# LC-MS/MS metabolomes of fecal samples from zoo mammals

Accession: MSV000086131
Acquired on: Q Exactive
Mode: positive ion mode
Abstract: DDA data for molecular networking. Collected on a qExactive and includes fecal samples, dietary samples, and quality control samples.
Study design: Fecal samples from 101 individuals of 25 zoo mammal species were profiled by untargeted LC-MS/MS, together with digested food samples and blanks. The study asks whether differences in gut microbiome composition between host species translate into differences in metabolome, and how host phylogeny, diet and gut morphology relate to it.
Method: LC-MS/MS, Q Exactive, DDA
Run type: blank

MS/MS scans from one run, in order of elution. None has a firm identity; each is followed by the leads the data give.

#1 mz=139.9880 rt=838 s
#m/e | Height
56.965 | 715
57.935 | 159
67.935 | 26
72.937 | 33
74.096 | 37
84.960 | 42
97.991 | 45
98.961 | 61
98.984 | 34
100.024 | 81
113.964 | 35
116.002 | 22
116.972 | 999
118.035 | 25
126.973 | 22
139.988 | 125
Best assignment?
Reads as inorganic or metal-containing ion.

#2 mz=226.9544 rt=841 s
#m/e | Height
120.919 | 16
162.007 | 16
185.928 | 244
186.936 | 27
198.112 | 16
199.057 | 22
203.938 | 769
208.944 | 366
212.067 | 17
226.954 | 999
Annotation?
Reads as inorganic or metal-containing ion.

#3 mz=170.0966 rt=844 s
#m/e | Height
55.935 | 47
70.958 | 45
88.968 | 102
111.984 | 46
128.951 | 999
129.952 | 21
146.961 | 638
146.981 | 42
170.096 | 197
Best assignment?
Ion formula probably C12H12N+. Much of the strong signal is not assigned to this ion.

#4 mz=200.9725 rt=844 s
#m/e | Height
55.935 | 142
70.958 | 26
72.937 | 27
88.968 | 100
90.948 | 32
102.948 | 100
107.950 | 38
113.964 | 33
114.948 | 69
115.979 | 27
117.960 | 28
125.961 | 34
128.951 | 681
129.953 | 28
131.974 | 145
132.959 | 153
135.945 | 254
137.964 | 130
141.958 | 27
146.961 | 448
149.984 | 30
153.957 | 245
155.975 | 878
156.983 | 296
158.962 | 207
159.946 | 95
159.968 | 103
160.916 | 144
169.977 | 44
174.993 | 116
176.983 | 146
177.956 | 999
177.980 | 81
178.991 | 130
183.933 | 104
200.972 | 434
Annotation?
Reads as inorganic or metal-containing ion. This scan alone may not settle the call.

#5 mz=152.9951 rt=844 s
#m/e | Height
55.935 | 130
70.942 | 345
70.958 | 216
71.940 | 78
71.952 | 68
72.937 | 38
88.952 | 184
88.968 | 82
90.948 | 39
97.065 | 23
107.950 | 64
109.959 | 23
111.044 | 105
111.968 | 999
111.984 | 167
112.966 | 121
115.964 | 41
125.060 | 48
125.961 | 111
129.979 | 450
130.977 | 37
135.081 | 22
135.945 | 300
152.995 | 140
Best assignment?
Reads as inorganic or metal-containing ion.

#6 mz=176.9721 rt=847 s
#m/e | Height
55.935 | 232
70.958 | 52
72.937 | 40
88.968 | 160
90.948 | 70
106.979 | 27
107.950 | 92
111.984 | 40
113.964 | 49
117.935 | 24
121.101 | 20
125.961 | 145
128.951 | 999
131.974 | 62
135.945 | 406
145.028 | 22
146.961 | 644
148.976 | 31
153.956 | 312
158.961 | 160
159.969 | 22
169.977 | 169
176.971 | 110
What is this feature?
Reads as inorganic or metal-containing ion.

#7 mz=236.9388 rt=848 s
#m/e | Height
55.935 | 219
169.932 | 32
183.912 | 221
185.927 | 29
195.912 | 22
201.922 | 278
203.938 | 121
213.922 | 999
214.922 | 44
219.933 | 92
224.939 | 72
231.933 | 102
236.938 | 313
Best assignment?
Reads as inorganic or metal-containing ion.

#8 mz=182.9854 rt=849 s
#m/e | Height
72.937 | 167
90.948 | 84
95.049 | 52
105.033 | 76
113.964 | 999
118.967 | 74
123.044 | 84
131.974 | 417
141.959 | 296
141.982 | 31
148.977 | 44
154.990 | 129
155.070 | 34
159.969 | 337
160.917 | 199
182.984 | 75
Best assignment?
Reads as inorganic or metal-containing ion.

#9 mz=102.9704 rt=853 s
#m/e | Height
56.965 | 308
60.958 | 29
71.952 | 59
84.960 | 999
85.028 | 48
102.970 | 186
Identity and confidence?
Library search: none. No formula scored well. Losses from the precursor: H2O to 84.960, CH2O2 to 56.965.

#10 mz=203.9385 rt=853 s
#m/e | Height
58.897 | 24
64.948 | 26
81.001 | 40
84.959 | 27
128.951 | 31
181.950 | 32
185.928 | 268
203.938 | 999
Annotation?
Reads as inorganic or metal-containing ion.

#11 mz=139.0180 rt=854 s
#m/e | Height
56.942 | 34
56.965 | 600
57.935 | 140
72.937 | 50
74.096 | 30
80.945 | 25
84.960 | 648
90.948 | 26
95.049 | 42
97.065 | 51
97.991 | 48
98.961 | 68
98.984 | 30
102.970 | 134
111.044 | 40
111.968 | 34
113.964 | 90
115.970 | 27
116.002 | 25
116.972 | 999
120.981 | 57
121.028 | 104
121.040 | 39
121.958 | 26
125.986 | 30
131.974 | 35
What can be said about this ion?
Reads as inorganic or metal-containing ion.

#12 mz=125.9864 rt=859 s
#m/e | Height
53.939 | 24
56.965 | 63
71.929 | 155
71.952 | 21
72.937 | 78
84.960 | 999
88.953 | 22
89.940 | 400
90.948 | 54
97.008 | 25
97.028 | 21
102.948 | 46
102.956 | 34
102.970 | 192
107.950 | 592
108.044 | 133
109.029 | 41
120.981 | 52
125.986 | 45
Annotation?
Reads as inorganic or metal-containing ion.

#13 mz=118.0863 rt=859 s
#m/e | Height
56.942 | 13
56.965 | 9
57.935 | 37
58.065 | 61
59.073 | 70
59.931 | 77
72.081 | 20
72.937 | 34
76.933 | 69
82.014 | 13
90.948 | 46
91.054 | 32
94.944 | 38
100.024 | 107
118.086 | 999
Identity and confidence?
The ion is C5H12NO2+.

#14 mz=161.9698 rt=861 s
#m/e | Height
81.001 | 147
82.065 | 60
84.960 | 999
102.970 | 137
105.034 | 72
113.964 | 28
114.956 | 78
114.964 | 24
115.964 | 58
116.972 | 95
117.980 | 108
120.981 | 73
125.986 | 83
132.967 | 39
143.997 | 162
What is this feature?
Reads as inorganic or metal-containing ion.

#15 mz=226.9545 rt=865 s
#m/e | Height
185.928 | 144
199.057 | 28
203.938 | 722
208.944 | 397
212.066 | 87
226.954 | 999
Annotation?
Reads as inorganic or metal-containing ion.
